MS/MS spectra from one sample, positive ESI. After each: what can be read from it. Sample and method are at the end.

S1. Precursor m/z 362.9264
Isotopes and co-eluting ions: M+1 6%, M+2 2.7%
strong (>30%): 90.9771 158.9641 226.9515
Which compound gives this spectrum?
Likely inorganic or metal-containing ion. (p = 0.80). Retention time: 619 s. CE 40.

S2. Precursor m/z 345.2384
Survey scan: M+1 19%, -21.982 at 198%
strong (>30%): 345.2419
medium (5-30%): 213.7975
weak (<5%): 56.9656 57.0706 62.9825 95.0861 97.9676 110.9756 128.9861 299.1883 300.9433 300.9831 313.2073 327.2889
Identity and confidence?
By mass alone: 95.0861 C7H11+, 57.0706 C4H9+. No confident formula. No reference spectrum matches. Retention time: 620 s. CE 40.

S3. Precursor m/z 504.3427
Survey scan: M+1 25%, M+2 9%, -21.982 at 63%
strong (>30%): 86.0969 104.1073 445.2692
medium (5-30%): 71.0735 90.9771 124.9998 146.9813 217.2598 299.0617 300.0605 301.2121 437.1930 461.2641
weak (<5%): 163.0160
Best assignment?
Neutral losses: C3H9N to 445.2692. By mass alone: 104.1073 C5H14NO+, 86.0969 C5H12N+. Ranked ion formulas (unconfirmed): C24H52NNaO6P+ 0.37. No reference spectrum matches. Retention time: 620 s. CE 40.

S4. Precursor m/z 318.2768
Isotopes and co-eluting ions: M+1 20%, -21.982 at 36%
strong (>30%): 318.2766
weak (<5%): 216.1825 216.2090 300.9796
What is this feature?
The ion is C19H37NNaO+. Another ion of the same compound would help confirm this. Retention time: 620 s. CE 40.

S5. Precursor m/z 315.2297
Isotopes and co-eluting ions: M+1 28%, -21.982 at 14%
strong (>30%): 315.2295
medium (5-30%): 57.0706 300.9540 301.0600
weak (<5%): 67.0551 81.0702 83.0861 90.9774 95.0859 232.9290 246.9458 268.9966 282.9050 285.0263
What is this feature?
The ion is C19H32NaO2+. Another ion of the same compound would help confirm this. Retention time: 620 s. CE 40.

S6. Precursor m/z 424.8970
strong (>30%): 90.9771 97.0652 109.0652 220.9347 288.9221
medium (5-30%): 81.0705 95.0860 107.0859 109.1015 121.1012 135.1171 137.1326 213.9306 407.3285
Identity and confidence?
By mass alone: 137.1326 C10H17+, 135.1171 C10H15+, 121.1012 C9H13+, 109.1015 C8H13+, 109.0652 C7H9O+, 107.0859 C8H11+, 97.0652 C6H9O+, 95.0860 C7H11+, 81.0705 C6H9+. No confident formula. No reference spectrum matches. The spectrum may be mixed. Retention time: 620 s. CE 40.

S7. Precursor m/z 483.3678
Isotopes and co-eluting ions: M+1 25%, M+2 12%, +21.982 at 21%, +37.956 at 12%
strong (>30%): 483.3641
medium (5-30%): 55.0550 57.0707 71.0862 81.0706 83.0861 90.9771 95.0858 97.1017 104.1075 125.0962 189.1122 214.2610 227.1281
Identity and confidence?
By mass alone: 125.0962 C8H13O+, 104.1075 C5H14NO+, 97.1017 C7H13+, 95.0858 C7H11+, 83.0861 C6H11+, 81.0706 C6H9+, 71.0862 C5H11+, 57.0707 C4H9+, 55.0550 C4H7+. No confident formula. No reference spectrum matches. Retention time: 620 s. CE 40.

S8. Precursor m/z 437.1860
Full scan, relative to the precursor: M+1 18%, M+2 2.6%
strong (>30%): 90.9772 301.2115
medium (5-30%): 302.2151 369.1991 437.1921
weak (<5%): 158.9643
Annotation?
Ranked ion formulas (unconfirmed): C18H34N2O6PS+ 0.20. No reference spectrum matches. Retention time: 621 s. CE 40.

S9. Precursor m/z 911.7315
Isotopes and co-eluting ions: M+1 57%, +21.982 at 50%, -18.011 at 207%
strong (>30%): 911.7302 [C55H100NaO8+ (precursor)]
medium (5-30%): 67.0549 [C5H7+] 81.0704 [C6H9+] 95.0859 [C7H11+] 337.2347 [C18H34NaO4+]
weak (<5%): 69.0705 [C5H9+] 71.0863 [C5H11+] 79.0546 [C6H7+] 91.0545 [C7H7+] 93.0704 [C7H9+] 109.1015 [C8H13+] 216.2739 631.4905 [C37H68NaO6+] 655.4908 [C39H68NaO6+]
Best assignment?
Best ion formula, uncertain: C55H100NaO8+. Retention time: 621 s. CE 40.

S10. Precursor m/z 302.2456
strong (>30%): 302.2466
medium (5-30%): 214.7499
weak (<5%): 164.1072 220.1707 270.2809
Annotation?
The ion is C18H33NNaO+. Another ion of the same compound would help confirm this. The spectrum may be mixed. Retention time: 622 s. CE 40.

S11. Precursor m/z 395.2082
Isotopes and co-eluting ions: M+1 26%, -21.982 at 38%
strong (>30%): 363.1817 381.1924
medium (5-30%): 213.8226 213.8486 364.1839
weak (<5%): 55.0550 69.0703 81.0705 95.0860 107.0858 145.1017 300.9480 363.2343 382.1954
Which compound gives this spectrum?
No confident formula. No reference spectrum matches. Retention time: 622 s. CE 40.

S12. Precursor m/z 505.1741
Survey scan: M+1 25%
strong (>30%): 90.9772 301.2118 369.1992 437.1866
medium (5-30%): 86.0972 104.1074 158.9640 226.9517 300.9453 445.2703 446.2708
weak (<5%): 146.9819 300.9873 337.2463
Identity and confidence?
By mass alone: 104.1074 C5H14NO+, 86.0972 C5H12N+. No confident formula. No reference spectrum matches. Retention time: 622 s. CE 40.

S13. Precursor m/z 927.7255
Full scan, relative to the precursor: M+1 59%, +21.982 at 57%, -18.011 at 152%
strong (>30%): 927.7260 [C55H100NaO9+ (precursor)]
medium (5-30%): 81.0703 [C6H9+] 353.2301 [C18H34NaO5+]
weak (<5%): 67.0549 [C5H7+] 79.0547 [C6H7+] 83.0861 [C6H11+] 93.0702 [C7H9+] 95.0860 [C7H11+] 103.0752 [C5H11O2+] 300.9478 300.9900 301.2107 671.4858 [C39H68NaO7+] 710.3266
Identity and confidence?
Ion C55H100NaO9+, likely [M+Na]+ of C55H100O9; structure open. (p = 0.81). Retention time: 623 s. CE 40.

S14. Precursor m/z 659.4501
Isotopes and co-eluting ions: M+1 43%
strong (>30%): 659.4496 [C37H64NaO8+ (precursor)]
medium (5-30%): 81.0706 [C6H9+] 347.1827 [C18H28NaO5+]
weak (<5%): 57.0706 [C4H9+] 67.0550 [C5H7+] 69.0706 [C5H9+] 71.0860 [C5H11+] 85.1016 [C6H13+] 90.9771 93.0705 [C7H9+] 95.0860 [C7H11+] 109.1012 [C8H13+] 300.9636 385.2341
Which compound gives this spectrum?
Best ion formula, uncertain: C37H64NaO8+. (p = 0.56). Retention time: 623 s. CE 40.

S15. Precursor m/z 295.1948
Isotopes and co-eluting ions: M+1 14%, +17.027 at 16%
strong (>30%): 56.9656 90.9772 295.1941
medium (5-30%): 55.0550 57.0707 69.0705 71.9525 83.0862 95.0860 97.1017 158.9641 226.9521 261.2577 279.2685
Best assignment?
By mass alone: 97.1017 C7H13+, 95.0860 C7H11+, 83.0862 C6H11+, 69.0705 C5H9+, 55.0550 C4H7+. No confident formula. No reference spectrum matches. Retention time: 623 s. CE 40.

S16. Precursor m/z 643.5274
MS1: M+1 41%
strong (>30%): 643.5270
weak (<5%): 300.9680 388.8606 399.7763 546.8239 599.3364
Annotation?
Likely inorganic or metal-containing ion. (p = 0.65). Retention time: 623 s. CE 40.

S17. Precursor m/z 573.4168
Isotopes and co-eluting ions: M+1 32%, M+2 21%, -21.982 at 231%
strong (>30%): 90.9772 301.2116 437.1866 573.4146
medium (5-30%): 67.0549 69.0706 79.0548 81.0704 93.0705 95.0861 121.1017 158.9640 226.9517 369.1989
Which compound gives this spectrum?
By mass alone: 121.1017 C9H13+, 95.0861 C7H11+, 93.0705 C7H9+, 81.0704 C6H9+, 79.0548 C6H7+, 69.0706 C5H9+, 67.0549 C5H7+. No confident formula. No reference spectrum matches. Retention time: 623 s. CE 40.

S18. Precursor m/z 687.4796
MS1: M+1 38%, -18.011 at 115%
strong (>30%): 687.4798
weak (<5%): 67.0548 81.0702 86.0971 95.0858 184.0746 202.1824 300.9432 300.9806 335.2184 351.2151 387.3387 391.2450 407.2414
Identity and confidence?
By mass alone: 95.0858 C7H11+, 86.0971 C5H12N+, 81.0702 C6H9+, 67.0548 C5H7+. No confident formula. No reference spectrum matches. Retention time: 624 s. CE 40.

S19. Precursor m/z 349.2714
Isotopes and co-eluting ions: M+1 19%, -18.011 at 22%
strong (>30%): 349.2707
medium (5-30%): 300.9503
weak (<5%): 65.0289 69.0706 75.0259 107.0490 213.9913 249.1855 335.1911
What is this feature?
The ion is C20H38NaO3+. Another ion of the same compound would help confirm this. Retention time: 624 s. CE 40.

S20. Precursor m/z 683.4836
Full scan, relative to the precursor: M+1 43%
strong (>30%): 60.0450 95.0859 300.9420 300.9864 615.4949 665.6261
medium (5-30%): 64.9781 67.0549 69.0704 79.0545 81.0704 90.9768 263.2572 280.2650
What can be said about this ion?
By mass alone: 95.0859 C7H11+, 81.0704 C6H9+, 79.0545 C6H7+, 69.0704 C5H9+, 67.0549 C5H7+, 60.0450 C2H6NO+. No confident formula. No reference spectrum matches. Retention time: 624 s. CE 40.

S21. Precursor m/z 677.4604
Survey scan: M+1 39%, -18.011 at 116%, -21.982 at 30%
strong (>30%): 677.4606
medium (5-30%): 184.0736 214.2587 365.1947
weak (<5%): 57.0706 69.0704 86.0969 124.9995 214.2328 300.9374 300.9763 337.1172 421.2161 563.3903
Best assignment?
By mass alone: 86.0969 C5H12N+, 69.0704 C5H9+, 57.0706 C4H9+. No confident formula. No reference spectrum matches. Retention time: 624 s. CE 40.

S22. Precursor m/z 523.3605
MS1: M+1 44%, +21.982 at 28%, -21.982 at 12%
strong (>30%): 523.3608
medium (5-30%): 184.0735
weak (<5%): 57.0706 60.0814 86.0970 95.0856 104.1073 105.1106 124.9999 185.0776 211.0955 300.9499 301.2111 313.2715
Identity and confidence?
By mass alone: 104.1073 C5H14NO+, 95.0856 C7H11+, 86.0970 C5H12N+, 60.0814 C3H10N+, 57.0706 C4H9+. No confident formula. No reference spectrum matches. Retention time: 625 s. CE 40.

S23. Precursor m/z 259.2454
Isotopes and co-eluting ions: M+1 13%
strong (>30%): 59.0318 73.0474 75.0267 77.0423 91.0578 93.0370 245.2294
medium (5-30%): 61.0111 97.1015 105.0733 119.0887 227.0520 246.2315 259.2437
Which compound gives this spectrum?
No confident formula. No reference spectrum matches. Retention time: 625 s. CE 40.

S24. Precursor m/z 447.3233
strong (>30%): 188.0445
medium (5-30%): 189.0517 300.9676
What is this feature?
Best ion formula, uncertain: C29H44NaO2+. Another ion of the same compound would help confirm this. The spectrum may be mixed. Retention time: 625 s. CE 40.

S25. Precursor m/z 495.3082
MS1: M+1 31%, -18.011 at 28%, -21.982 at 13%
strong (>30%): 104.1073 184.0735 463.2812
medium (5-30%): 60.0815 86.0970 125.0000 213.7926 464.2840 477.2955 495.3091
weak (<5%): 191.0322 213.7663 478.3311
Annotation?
By mass alone: 104.1073 C5H14NO+, 86.0970 C5H12N+, 60.0815 C3H10N+. Ranked ion formulas (unconfirmed): C26H43N2O7+ 0.16. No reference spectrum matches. Retention time: 625 s. CE 40.

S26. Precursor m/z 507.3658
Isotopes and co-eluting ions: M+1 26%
strong (>30%): 507.3651 [C28H52NaO6+ (precursor)]
weak (<5%): 57.0706 [C4H9+] 62.9825 67.0548 [C5H7+] 81.0704 [C6H9+] 95.0858 [C7H11+] 109.1014 [C8H13+] 195.0037 195.0995 [C9H16NaO3+] 237.0808 251.1261 [C12H20NaO4+] 300.9371 300.9801 313.2743 [C19H37O3+ (loss of C9H15NaO3)]
What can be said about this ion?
Best ion formula, uncertain: C28H52NaO6+. Retention time: 625 s. CE 40.

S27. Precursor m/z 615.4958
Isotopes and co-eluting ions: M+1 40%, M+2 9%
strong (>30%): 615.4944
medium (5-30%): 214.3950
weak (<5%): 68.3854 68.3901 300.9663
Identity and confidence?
Best ion formula, uncertain: C37H68NaO5+. Another ion of the same compound would help confirm this. Retention time: 626 s. CE 40.

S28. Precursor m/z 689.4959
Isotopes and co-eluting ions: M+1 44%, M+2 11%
strong (>30%): 689.4966 [C39H70NaO8+ (precursor)]
weak (<5%): 55.0548 [C4H7+] 67.0549 [C5H7+] 81.0702 [C6H9+] 145.8929 184.0738 [C9H12O4+•] 300.9723 353.2284 [C27H29+] 409.2560 [C21H38NaO6+]
Best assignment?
Ion C39H70NaO8+, likely [M+Na]+ of C39H70O8; structure open. (p = 0.83). Retention time: 626 s. CE 40.

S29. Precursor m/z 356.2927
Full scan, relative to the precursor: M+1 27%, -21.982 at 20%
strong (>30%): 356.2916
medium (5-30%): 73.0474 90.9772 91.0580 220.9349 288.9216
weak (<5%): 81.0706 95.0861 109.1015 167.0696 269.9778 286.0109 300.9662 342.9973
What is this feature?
The ion is C22H39NNaO+. Another ion of the same compound would help confirm this. Retention time: 626 s. CE 40.

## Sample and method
Organism: Triticum aestivum
Mass spectrometer: Thermo Q Exactive HF-X Orbitrap
Run details: extract: 80% methanol; method: positive polarity, C18; material: grain; strain: Zhoumai 22; cultivar: ZM22; sample source: wheat grains
Study: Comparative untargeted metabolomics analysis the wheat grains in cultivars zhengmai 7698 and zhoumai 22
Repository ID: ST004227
